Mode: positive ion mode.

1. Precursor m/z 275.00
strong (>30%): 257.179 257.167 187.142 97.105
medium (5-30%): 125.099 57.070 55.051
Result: Reads as inorganic or metal-containing ion. This scan alone may not settle the call. RT = 13.9 min

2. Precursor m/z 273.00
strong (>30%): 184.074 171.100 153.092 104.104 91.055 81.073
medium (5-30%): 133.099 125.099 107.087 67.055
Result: Reads as inorganic or metal-containing ion. This scan alone may not settle the call. RT = 13.9 min

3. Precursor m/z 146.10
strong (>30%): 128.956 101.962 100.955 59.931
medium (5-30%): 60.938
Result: Reads as inorganic or metal-containing ion. This scan alone may not settle the call. RT = 13.9 min

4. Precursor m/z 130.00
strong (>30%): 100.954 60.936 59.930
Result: Reads as inorganic or metal-containing ion. This scan alone may not settle the call. RT = 13.9 min

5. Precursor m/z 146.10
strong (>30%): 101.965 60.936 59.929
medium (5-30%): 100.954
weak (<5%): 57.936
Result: Reads as inorganic or metal-containing ion. This scan alone may not settle the call. RT = 14.0 min

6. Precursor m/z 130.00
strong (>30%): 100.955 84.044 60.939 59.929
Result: Reads as inorganic or metal-containing ion. This scan alone may not settle the call. RT = 14.0 min

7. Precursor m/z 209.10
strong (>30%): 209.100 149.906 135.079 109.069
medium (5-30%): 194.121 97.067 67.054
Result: Reads as inorganic or metal-containing ion. This scan alone may not settle the call. RT = 14.0 min

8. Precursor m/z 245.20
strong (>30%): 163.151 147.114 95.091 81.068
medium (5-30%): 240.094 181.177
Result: Reads as inorganic or metal-containing ion. This scan alone may not settle the call. RT = 14.0 min

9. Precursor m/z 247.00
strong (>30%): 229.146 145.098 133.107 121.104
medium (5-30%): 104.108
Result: Reads as inorganic or metal-containing ion. This scan alone may not settle the call. RT = 14.0 min

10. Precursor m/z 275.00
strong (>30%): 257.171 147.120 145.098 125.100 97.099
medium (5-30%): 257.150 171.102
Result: Reads as inorganic or metal-containing ion. This scan alone may not settle the call. RT = 14.0 min

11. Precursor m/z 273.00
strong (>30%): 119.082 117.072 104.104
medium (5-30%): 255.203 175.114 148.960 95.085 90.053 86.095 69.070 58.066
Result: Reads as inorganic or metal-containing ion. This scan alone may not settle the call. RT = 14.0 min

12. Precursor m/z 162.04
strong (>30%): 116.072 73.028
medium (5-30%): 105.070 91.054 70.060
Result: Low-mass fragments fit 73.028 C3H5O2+. No formula scored well. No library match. RT = 14.0 min

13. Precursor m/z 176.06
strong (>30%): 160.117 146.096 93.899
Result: Reads as inorganic or metal-containing ion. This scan alone may not settle the call. RT = 14.0 min

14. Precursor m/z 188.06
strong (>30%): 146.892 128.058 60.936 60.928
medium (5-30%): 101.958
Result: Reads as inorganic or metal-containing ion. This scan alone may not settle the call. RT = 14.0 min

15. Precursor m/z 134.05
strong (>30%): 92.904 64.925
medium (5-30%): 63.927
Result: Reads as inorganic or metal-containing ion. This scan alone may not settle the call. RT = 14.0 min

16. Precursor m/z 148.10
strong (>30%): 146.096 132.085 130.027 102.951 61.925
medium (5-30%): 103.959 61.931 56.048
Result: Reads as inorganic or metal-containing ion. This scan alone may not settle the call. RT = 14.0 min

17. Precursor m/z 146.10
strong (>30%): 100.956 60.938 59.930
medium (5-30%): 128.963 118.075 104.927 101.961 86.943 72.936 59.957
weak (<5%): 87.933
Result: Reads as inorganic or metal-containing ion. RT = 14.0 min

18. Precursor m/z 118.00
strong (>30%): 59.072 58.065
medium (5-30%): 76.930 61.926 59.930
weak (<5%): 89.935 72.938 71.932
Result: Reads as inorganic or metal-containing ion. This scan alone may not settle the call. RT = 14.0 min

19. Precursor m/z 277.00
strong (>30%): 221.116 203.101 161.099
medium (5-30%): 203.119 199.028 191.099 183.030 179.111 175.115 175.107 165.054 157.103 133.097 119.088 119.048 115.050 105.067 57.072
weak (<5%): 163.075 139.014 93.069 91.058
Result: No formula scored well. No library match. RT = 14.0 min

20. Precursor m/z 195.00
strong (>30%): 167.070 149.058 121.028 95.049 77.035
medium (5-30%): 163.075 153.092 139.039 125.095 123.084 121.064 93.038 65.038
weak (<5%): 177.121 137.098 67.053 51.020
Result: Low-mass fragments fit 121.028 C7H5O2+. No formula scored well. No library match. RT = 14.0 min

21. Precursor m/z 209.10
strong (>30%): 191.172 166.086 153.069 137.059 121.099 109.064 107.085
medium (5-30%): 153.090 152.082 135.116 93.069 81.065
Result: Reads as inorganic or metal-containing ion. This scan alone may not settle the call. RT = 14.0 min

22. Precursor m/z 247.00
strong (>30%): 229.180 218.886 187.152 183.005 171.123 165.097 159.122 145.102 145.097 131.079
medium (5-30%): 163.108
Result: Reads as inorganic or metal-containing ion. This scan alone may not settle the call. RT = 14.0 min

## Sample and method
Sample origin: Mus musculus
MS platform: ABI Sciex 5600 TripleTOF
Preparation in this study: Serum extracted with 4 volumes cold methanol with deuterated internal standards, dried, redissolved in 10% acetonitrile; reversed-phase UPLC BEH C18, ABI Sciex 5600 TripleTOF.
Treatment: none (chow diet)
Genotype: Ahr knockout (Ahr-/-)
Material: serum
This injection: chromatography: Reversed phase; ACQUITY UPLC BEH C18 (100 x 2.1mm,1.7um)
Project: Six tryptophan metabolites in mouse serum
